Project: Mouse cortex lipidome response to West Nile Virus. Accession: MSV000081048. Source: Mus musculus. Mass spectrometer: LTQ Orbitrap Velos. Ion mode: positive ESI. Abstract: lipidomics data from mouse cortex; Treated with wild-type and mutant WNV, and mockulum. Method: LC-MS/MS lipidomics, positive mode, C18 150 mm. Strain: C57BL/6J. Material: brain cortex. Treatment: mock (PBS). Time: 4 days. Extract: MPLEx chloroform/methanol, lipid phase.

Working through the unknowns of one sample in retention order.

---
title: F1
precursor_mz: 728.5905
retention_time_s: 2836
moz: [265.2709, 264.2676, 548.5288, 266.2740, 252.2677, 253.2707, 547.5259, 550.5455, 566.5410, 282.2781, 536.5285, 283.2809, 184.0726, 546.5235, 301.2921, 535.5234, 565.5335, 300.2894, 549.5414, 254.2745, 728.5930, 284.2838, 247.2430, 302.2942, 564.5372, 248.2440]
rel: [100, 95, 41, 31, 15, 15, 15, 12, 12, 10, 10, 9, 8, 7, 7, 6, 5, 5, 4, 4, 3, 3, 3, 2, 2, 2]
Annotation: Precursor loses C6H10O5 to 566.5410, C6H12O6 to 548.5288.

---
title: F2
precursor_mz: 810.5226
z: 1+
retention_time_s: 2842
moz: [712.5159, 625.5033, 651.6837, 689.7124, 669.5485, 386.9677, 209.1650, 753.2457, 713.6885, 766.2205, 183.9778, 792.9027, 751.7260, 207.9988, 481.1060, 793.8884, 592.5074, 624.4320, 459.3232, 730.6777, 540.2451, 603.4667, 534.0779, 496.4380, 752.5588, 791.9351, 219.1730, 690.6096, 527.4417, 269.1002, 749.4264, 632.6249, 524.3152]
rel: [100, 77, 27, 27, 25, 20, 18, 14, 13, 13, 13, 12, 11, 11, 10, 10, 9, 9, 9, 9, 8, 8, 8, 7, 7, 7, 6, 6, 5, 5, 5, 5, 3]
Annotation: Likely formula C44H76NO10P ([M+H]+, ion C44H77NO10P+). Likely class: Glycerophospholipids. This scan alone may not settle the call.
Peak assignments: 219.1730: C15H23O+; 269.1002: C13H17O6+; 459.3232: C25H48O5P+; 625.5033: C37H69O7+; 712.5159: C43H70NO7+ (loss of CH7O3P)

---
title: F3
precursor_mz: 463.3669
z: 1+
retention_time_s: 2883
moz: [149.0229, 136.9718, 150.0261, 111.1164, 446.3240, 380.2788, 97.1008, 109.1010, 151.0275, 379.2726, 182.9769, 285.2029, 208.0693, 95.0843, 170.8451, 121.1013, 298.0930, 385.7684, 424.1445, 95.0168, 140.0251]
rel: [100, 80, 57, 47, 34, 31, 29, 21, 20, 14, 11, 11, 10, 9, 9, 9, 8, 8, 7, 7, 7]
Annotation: By mass alone: 121.1013 C9H13+, 111.1164 C8H15+, 109.1010 C8H13+, 97.1008 C7H13+.

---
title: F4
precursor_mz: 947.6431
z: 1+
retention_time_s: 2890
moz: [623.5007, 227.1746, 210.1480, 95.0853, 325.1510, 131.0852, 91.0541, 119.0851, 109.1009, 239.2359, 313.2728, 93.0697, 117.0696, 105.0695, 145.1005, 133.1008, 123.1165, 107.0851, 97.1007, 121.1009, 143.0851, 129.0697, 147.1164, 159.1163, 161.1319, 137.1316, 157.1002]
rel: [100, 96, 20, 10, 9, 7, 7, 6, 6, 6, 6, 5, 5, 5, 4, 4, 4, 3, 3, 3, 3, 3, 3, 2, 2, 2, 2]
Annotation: By mass alone: 131.0852 C10H11+, 119.0851 C9H11+, 109.1009 C8H13+, 95.0853 C7H11+, 93.0697 C7H9+, 91.0541 C7H7+.

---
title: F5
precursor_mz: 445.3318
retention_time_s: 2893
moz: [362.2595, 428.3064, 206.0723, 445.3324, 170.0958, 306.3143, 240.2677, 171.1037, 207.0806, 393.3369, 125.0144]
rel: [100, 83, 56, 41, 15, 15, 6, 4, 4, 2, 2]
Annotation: Precursor loses NH3 to 428.3064. Ranked ion formulas (unconfirmed): C28H46ClN2+ (score 0.65, explains 96%). If right, neutral C28H45ClN2, [M+H]+. If C28H46ClN2+: fragments: 428.3064 C28H43ClN+, 362.2595 C23H37ClN+, 306.3143 C21H40N+, 240.2677 C16H34N+, 206.0723 C12H13ClN+, 170.0958 C12H12N+.

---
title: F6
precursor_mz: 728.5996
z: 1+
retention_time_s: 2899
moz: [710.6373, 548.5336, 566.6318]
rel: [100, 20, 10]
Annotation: Composition C42H82NO8+; not identified further. This scan alone may not settle the call. Much of the strong signal is not assigned to this ion.

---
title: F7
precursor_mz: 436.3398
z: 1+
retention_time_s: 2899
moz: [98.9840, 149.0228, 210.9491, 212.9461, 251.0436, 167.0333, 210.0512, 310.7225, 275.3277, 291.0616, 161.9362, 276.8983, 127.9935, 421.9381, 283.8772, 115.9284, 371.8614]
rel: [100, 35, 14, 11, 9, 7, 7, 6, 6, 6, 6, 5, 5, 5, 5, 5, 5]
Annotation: Ion formula probably C26H46NO4+. Much of the strong signal is not assigned to this ion.

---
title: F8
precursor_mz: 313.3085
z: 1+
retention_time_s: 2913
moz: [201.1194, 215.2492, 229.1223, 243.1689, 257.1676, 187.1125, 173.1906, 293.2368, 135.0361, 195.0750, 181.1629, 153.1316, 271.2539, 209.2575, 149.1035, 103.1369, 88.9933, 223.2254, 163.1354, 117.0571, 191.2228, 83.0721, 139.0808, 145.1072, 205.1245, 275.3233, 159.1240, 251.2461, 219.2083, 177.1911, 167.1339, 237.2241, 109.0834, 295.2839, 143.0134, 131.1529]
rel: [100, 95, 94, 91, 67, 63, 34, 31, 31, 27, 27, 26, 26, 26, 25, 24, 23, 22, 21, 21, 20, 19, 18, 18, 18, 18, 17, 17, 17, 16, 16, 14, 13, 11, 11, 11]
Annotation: Ion formula probably C20H41O2+. Much of the strong signal is not assigned to this ion.

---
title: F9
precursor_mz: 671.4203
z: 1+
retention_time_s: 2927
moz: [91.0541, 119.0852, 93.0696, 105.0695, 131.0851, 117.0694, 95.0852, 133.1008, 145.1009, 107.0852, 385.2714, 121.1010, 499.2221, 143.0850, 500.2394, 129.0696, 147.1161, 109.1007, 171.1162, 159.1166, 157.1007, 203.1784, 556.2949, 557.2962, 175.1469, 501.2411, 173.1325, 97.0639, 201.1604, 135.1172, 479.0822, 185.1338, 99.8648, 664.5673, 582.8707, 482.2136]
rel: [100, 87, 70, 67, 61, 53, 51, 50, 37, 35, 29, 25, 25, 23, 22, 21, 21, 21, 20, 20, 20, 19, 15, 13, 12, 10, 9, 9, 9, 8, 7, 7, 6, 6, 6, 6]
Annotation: By mass alone: 173.1325 C13H17+, 171.1162 C13H15+, 159.1166 C12H15+, 157.1007 C12H13+, 147.1161 C11H15+, 145.1009 C11H13+, 143.0850 C11H11+, 133.1008 C10H13+, 131.0851 C10H11+, 129.0696 C10H9+, 121.1010 C9H13+, 119.0852 C9H11+, 117.0694 C9H9+, 109.1007 C8H13+, 107.0852 C8H11+, 105.0695 C8H9+, 95.0852 C7H11+, 93.0696 C7H9+, 91.0541 C7H7+. Commonly read as 91.0541 (benzyl or tropylium), though other structures fit. Ranked ion formulas (unconfirmed): C32H63O14+ (score 0.12, explains 88%).

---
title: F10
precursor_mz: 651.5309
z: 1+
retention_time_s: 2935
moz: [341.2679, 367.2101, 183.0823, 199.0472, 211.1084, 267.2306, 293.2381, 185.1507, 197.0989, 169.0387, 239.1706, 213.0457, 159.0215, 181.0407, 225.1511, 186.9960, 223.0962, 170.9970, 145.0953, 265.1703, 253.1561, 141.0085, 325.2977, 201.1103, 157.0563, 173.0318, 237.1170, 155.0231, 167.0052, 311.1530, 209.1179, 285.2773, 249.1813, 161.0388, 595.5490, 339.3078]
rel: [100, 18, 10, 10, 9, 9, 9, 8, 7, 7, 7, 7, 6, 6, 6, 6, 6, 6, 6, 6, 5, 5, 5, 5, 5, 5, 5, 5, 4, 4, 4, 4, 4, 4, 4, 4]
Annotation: Likely formula C43H72O5 ([M+H-H2O]+, ion C43H71O4+). Likely class: Glycerolipids. This scan alone may not settle the call.
Peak assignments: 223.0962: C12H15O4+; 267.2306: C17H31O2+; 285.2773: C18H37O2+; 341.2679: C20H37O4+

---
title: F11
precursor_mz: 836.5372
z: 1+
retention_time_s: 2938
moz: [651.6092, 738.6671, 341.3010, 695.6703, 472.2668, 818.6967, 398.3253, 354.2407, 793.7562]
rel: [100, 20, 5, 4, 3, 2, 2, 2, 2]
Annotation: Composition C46H79NO10P+; not identified further. This scan alone may not settle the call.

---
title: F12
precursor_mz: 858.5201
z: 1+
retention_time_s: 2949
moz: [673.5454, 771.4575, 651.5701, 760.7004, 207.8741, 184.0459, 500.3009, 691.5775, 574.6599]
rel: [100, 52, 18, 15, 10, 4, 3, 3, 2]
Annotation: Likely formula C46H78NO10P ([M+Na]+, ion C46H78NNaO10P+). Likely class: Glycerophospholipids. This scan alone may not settle the call.
Peak assignments: 651.5701: C44H75O3+

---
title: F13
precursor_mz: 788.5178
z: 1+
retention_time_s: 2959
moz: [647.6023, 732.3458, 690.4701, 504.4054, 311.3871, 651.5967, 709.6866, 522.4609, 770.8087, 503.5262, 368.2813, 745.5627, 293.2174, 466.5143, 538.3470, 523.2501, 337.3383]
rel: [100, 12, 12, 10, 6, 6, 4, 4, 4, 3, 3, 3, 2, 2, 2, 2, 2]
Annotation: Composition C45H75NO8P+; not identified further. This scan alone may not settle the call. Much of the strong signal is not assigned to this ion.

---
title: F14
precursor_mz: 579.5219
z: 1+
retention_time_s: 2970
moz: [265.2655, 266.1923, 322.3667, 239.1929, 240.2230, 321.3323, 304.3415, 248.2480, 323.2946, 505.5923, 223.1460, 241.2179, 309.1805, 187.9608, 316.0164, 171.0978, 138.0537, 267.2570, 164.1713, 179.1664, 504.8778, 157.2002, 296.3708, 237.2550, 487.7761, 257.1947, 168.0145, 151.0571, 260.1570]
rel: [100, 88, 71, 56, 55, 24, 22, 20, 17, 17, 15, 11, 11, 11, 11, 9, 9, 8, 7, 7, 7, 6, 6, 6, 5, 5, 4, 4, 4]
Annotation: Ion formula probably C37H69O4+. What was isolated is the M+2 isotope of that ion.

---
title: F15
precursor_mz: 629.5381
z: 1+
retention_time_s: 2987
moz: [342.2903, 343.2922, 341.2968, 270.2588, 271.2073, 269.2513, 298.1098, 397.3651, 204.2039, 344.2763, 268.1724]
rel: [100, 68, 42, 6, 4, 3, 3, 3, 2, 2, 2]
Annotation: Ion formula probably C41H71O4+. What was isolated is the M+2 isotope of that ion.

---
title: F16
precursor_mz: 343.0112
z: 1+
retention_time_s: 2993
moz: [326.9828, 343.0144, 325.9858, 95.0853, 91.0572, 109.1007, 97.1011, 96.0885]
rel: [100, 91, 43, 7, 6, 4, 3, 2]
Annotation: Precursor loses NH3 to 325.9858. By mass alone: 95.0853 C7H11+.
